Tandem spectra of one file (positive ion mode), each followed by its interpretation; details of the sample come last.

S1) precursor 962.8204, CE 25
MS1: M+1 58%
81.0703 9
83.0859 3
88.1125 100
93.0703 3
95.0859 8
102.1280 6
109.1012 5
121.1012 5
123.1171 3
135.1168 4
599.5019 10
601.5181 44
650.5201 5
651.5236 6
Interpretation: By mass alone: 109.1012 C8H13+, 102.1280 C6H16N+, 95.0859 C7H11+, 88.1125 C5H14N+, 81.0703 C6H9+. No formula scored well. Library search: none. Retention time: 15.0 min.

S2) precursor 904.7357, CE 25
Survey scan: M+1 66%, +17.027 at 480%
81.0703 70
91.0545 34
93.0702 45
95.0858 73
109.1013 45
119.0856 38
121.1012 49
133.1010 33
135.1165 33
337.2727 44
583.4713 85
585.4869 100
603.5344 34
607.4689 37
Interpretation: Ion formula probably C58H98NO6+. Likely class: Glycerolipids. Retention time: 15.0 min.
Annotated peaks: 603.5344: C39H71O4+ | 585.4869: C38H65O4+ | 583.4713: C38H63O4+ | 135.1165: C10H15+ | 133.1010: C10H13+ | 121.1012: C9H13+ | 119.0856: C9H11+ | 109.1013: C8H13+ | 95.0858: C7H11+ | 93.0702: C7H9+ | 91.0545: C7H7+ | 81.0703: C6H9+

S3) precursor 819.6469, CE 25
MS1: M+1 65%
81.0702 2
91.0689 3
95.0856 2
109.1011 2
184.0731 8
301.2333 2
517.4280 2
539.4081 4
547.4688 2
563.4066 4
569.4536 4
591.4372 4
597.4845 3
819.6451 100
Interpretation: By mass alone: 109.1011 C8H13+, 95.0856 C7H11+, 81.0702 C6H9+. No formula scored well. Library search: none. Retention time: 15.0 min.

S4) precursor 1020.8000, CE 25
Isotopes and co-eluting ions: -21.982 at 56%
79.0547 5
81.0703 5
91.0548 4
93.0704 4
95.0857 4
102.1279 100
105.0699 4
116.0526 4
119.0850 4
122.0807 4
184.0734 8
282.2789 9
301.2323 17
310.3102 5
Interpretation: Ion formula probably C67H106NO6+. This scan alone may not settle the call. Retention time: 15.1 min.
Annotated peaks: 310.3102: C20H40NO+ | 282.2789: C18H36NO+ | 105.0699: C8H9+ | 93.0704: C7H9+ | 91.0548: C7H7+ | 81.0703: C6H9+ | 79.0547: C6H7+

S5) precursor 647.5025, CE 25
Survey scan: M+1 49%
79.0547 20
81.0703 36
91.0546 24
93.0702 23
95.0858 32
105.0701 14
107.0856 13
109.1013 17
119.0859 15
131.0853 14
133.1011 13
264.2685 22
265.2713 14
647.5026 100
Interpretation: C43H67O4+; most likely C43H68O5 as [M+H-H2O]+. No structure assigned. This scan alone may not settle the call. Retention time: 15.0 min.
Annotated peaks: 647.5026: precursor | 133.1011: C10H13+ | 131.0853: C10H11+ | 119.0859: C9H11+ | 109.1013: C8H13+ | 107.0856: C8H11+ | 105.0701: C8H9+ | 95.0858: C7H11+ | 93.0702: C7H9+ | 91.0546: C7H7+ | 81.0703: C6H9+ | 79.0547: C6H7+

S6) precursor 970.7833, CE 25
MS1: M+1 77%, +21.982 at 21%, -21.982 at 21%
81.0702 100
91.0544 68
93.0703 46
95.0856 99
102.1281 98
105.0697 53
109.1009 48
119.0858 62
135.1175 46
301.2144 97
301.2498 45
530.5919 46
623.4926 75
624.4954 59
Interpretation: Ion formula probably C63H104NO6+. Likely class: Glycerolipids. Retention time: 15.0 min.
Annotated peaks: 623.4926: C40H65NO4+• | 135.1175: C10H15+ | 119.0858: C9H11+ | 109.1009: C8H13+ | 105.0697: C8H9+ | 95.0856: C7H11+ | 93.0703: C7H9+ | 91.0544: C7H7+ | 81.0702: C6H9+

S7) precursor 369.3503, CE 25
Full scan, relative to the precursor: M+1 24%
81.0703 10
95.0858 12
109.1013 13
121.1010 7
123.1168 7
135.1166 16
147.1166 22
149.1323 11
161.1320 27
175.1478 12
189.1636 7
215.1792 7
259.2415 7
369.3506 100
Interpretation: Tentatively Cholesterol, CC(C)CCCC(C)C1CCC2C3CC=C4CC(O)CCC4(C)C3CCC12C or a related isomer (C27H46O, [M+H-H2O]+). Likely class: Steroids and steroid derivatives. Retention time: 15.1 min.
Annotated peaks: 369.3506: precursor | 259.2415: C19H31+ (loss of C8H14) | 215.1792: C16H23+ (loss of C11H22) | 189.1636: C14H21+ (loss of C13H24) | 175.1478: C13H19+ (loss of C14H26) | 161.1320: C12H17+ | 149.1323: C11H17+ | 147.1166: C11H15+ | 135.1166: C10H15+ | 123.1168: C9H15+ | 121.1010: C9H13+ | 109.1013: C8H13+ | 95.0858: C7H11+ | 81.0703: C6H9+
Chance of each structure for C27H46O [M+H-H2O]+: Cholesterol, CC(C)CCCC(C)C1CCC2C3CC=C4CC(O)CCC4(C)C3CCC12C 0.31 | other 0.69

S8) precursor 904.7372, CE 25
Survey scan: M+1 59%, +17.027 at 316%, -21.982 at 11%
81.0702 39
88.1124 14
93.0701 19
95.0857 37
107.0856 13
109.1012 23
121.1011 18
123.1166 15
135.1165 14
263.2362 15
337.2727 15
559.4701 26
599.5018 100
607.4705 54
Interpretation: Ion formula probably C58H98NO6+. Retention time: 15.1 min.
Annotated peaks: 135.1165: C10H15+ | 123.1166: C9H15+ | 121.1011: C9H13+ | 109.1012: C8H13+ | 107.0856: C8H11+ | 95.0857: C7H11+ | 93.0701: C7H9+ | 81.0702: C6H9+

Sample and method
Sample origin: Mus musculus
Instrument: Thermo Q Exactive Plus Orbitrap
Study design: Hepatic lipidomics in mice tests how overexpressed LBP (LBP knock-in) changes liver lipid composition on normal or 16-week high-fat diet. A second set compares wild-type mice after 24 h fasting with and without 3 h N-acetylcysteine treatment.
Sample metadata: treatment: 24 h fasting then N-acetylcysteine; method: positive mode, reversed phase C18; material: liver; genotype: wild type; time: 3 h NAC
Project: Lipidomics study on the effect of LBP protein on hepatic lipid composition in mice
